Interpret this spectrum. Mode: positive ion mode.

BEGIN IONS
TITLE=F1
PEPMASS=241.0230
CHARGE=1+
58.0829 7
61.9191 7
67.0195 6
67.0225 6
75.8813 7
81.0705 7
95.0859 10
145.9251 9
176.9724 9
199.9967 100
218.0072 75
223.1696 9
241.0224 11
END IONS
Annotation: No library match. No confident formula. It comes off at 9.2 min.

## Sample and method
Mass spectrometer: Q Exactive
Sample: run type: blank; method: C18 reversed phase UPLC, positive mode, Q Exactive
Study: Massive Cotton pos gutcontent faeces
